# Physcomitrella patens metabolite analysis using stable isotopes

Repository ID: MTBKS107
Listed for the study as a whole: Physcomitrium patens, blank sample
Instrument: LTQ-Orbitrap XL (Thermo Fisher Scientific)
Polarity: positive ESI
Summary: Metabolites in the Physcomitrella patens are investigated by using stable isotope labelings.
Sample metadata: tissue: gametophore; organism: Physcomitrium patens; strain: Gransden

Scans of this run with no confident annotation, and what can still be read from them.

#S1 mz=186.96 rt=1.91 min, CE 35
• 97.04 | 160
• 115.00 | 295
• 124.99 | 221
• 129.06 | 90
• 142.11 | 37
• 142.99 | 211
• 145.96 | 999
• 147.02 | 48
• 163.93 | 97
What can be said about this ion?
Likely inorganic or metal-containing ion. This scan alone may not settle the call. Estimated probability 0.78.

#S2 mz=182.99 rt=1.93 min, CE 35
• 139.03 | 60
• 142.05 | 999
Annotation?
Likely inorganic or metal-containing ion. This scan alone may not settle the call. Estimated probability 0.78.

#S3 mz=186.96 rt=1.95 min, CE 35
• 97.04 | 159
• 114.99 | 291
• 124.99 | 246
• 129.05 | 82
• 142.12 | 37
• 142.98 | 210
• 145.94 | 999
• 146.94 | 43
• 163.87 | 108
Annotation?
Likely inorganic or metal-containing ion. This scan alone may not settle the call. Estimated probability 0.78.

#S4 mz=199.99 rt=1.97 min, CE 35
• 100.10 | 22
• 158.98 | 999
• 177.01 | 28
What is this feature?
Likely inorganic or metal-containing ion. This scan alone may not settle the call. Estimated probability 0.78.

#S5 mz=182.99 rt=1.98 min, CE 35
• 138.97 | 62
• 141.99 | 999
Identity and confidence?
Likely inorganic or metal-containing ion. This scan alone may not settle the call. Estimated probability 0.78.

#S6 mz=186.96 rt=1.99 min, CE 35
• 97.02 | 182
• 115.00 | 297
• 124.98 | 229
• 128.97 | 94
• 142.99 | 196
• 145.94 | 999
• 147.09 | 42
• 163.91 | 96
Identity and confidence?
Likely inorganic or metal-containing ion. This scan alone may not settle the call. Estimated probability 0.78.

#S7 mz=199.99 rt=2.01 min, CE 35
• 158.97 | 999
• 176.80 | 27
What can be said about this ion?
Likely inorganic or metal-containing ion. This scan alone may not settle the call. Estimated probability 0.78.

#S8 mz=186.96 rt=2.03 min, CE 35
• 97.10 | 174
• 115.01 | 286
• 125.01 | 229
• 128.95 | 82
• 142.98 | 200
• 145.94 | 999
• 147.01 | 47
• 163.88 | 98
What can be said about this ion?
Likely inorganic or metal-containing ion. This scan alone may not settle the call. Estimated probability 0.78.

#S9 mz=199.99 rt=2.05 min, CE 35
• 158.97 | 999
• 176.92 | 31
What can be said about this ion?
Likely inorganic or metal-containing ion. This scan alone may not settle the call. Estimated probability 0.78.

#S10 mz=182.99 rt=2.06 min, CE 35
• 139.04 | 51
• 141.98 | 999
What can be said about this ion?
Likely inorganic or metal-containing ion. This scan alone may not settle the call. Estimated probability 0.78.

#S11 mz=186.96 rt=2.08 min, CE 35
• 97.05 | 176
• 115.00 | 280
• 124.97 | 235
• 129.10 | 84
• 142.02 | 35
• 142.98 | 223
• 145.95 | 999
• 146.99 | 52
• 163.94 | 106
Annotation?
Likely inorganic or metal-containing ion. This scan alone may not settle the call. Estimated probability 0.78.

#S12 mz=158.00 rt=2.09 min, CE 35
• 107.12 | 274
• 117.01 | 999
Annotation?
Likely inorganic or metal-containing ion. This scan alone may not settle the call. Estimated probability 0.78.

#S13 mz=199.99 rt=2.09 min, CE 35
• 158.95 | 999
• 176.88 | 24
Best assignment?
Likely inorganic or metal-containing ion. This scan alone may not settle the call. Estimated probability 0.78.

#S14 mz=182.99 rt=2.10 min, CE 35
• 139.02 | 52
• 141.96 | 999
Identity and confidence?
Likely inorganic or metal-containing ion. Estimated probability 0.65.

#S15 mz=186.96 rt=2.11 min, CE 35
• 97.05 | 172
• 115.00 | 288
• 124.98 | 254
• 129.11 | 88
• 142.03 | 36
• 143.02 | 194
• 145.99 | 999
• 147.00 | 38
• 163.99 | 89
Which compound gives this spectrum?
Likely inorganic or metal-containing ion. This scan alone may not settle the call. Estimated probability 0.78.

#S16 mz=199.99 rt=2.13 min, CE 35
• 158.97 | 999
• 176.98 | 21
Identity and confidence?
Likely inorganic or metal-containing ion. This scan alone may not settle the call. Estimated probability 0.78.

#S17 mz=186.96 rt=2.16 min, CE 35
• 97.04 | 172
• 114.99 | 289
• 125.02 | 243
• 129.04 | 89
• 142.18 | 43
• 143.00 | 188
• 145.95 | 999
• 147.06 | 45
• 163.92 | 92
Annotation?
Likely inorganic or metal-containing ion. This scan alone may not settle the call. Estimated probability 0.78.

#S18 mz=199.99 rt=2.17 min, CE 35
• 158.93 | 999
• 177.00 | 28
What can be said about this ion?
Likely inorganic or metal-containing ion. Estimated probability 0.65.

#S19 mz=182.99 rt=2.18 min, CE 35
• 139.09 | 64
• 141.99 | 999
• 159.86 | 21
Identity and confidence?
Likely inorganic or metal-containing ion. Estimated probability 0.65.

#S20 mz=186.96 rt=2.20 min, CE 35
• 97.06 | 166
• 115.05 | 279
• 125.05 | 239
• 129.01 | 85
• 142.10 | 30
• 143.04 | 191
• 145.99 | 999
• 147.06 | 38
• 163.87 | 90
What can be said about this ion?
Likely inorganic or metal-containing ion. This scan alone may not settle the call. Estimated probability 0.78.

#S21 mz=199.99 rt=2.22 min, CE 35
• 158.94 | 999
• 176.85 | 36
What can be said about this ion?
Likely inorganic or metal-containing ion. This scan alone may not settle the call. Estimated probability 0.78.

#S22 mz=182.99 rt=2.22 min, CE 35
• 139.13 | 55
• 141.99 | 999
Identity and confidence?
Likely inorganic or metal-containing ion. Estimated probability 0.65.

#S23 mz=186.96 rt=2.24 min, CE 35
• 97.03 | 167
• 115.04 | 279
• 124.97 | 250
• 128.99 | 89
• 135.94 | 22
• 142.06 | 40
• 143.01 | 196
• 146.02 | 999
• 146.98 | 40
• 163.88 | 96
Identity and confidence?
Likely inorganic or metal-containing ion. This scan alone may not settle the call. Estimated probability 0.78.

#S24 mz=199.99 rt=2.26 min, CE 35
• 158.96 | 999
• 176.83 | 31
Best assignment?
Likely inorganic or metal-containing ion. This scan alone may not settle the call. Estimated probability 0.78.

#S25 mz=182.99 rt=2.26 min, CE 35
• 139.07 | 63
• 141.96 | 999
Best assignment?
Likely inorganic or metal-containing ion. This scan alone may not settle the call. Estimated probability 0.78.
